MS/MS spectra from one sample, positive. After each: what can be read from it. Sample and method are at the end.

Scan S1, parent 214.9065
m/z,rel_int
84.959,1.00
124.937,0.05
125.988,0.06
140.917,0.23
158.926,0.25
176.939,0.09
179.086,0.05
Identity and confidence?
Reads as inorganic or metal-containing ion. tR 40 s.

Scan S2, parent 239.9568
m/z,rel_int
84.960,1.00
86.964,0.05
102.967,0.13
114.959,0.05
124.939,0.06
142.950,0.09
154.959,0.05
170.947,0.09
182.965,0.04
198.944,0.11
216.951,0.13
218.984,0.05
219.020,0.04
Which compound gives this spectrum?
Reads as inorganic or metal-containing ion. tR 40 s.

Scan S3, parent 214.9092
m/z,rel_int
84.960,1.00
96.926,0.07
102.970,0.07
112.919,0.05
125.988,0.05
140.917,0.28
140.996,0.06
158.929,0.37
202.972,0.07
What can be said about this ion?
Reads as inorganic or metal-containing ion. tR 45 s.

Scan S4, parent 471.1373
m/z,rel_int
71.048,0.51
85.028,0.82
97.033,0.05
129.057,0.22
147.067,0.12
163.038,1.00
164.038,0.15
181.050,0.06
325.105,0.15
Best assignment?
Reads as metal adduct ion. tR 354 s.

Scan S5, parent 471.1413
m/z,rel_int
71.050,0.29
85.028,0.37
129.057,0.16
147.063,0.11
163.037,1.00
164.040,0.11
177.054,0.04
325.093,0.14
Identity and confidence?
Reads as metal adduct ion. tR 357 s.

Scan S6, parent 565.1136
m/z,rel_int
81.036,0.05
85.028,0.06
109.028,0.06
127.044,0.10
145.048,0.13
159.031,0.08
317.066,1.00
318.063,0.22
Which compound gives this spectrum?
[M+H]+ of C25H24O15; probably Isorhamnetin 3-(6''-malonylglucoside), COc1cc(-c2oc3cc(O)cc(O)c3c(=O)c2OC2OC(COC(=O)CC(=O)O)C(O)C(O)C2O)ccc1O or a near isomer. This scan alone may not settle the call. tR 429 s.
Fragment ions: 317.066 C16H13O7+ | 145.048 C6H9O4+ | 109.028 C6H5O2+ | 85.028 C4H5O2+
Candidates for C25H24O15 [M+H]+, with the chance of each: 35% Isorhamnetin 3-(6''-malonylglucoside), COc1cc(-c2oc3cc(O)cc(O)c3c(=O)c2OC2OC(COC(=O)CC(=O)O)C(O)C(O)C2O)ccc1O | 65% none of these

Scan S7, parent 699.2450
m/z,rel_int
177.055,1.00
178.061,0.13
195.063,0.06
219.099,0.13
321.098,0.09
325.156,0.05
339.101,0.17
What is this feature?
Ion formula probably C32H43O17+. tR 491 s.
Fragment ions: 339.101 C23H15O3+ | 325.156 C24H21O+ | 321.098 C16H17O7+ | 219.099 C13H15O3+ | 195.063 C10H11O4+ | 177.055 C10H9O3+

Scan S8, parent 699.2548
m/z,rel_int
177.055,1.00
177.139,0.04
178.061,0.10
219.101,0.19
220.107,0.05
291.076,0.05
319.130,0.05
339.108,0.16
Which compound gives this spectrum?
Ion formula probably C32H43O17+. tR 492 s.
Fragment ions: 339.108 C16H19O8+ | 319.130 C21H19O3+ | 219.101 C13H15O3+ | 177.055 C10H9O3+

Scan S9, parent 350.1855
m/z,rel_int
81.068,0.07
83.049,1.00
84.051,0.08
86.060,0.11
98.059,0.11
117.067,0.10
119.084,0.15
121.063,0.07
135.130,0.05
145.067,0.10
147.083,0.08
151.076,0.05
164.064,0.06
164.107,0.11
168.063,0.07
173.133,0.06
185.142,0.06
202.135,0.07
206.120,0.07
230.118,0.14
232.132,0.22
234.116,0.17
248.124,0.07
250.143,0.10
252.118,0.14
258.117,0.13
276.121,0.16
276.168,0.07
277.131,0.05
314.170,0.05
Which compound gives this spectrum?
Ion formula probably C21H24N3O2+. This scan alone may not settle the call. tR 514 s.
Fragment ions: 277.131 C18H17N2O+ (loss of C3H7NO) | 232.132 C14H18NO2+ | 230.118 C14H16NO2+ | 173.133 C13H17+ | 164.107 C10H14NO+ | 151.076 C9H11O2+ | 119.084 C9H11+ | 117.067 C4H9N2O2+ | 98.059 C5H8NO+ | 86.060 C4H8NO+ | 83.049 C5H7O+ | 81.068 C6H9+

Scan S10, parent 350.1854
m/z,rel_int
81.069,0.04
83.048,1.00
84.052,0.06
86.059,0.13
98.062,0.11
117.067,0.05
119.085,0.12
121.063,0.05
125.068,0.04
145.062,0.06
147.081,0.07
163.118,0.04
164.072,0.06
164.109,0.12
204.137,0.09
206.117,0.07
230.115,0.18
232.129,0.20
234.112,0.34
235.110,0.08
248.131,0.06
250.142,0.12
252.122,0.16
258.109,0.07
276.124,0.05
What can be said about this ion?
Ion formula probably C21H24N3O2+. This scan alone may not settle the call. tR 514 s.
Fragment ions: 235.110 C17H15O+ | 230.115 C14H16NO2+ | 206.117 C12H16NO2+ | 204.137 C13H18NO+ | 164.072 C9H10NO2+ | 147.081 C10H11O+ | 119.085 C9H11+ | 117.067 C4H9N2O2+ | 98.062 C5H8NO+ | 86.059 C4H8NO+ | 83.048 C5H7O+ | 81.069 C6H9+

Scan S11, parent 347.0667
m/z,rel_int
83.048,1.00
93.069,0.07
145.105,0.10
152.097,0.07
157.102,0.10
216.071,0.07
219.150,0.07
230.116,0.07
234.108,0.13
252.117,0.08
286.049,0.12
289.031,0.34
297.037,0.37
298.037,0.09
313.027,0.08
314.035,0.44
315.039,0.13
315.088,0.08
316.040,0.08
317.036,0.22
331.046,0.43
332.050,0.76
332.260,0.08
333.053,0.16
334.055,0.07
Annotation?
Reads as metal adduct ion. This scan alone may not settle the call. tR 526 s.

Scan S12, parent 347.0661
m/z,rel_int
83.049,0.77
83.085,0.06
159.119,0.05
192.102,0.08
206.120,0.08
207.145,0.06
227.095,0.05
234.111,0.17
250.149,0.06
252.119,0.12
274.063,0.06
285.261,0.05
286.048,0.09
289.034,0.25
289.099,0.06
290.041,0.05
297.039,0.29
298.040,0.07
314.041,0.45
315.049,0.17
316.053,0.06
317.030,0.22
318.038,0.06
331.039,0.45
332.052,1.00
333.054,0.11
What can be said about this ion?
Reads as metal adduct ion. This scan alone may not settle the call. tR 527 s.

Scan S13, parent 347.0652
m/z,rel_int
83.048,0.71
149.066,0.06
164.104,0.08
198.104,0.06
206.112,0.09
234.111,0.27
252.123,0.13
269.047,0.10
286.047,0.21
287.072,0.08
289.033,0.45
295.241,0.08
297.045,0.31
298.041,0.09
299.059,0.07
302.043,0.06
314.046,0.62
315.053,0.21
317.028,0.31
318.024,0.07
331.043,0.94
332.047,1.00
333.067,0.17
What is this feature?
Reads as metal adduct ion. This scan alone may not settle the call. tR 528 s.

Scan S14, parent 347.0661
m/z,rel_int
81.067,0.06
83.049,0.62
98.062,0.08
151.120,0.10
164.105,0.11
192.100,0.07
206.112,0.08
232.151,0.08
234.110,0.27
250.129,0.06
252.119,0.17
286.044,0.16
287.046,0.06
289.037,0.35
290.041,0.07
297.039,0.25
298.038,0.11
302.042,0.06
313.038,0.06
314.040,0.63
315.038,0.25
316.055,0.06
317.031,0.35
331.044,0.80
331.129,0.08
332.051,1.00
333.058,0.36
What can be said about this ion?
Reads as metal adduct ion. This scan alone may not settle the call. tR 528 s.

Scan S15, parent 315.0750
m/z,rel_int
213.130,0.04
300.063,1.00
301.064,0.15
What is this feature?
Reads as metal adduct ion. tR 725 s.

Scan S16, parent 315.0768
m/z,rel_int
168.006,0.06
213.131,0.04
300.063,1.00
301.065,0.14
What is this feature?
Reads as metal adduct ion. tR 725 s.

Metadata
Organism: Eremophila
MS platform: micrOTOF-Q II
Study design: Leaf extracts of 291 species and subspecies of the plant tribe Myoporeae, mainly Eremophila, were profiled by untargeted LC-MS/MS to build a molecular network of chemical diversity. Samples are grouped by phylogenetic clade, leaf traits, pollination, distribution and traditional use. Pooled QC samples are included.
Phylogenetic clade: h10
Setting: eremean
Material: leaf extract
Project: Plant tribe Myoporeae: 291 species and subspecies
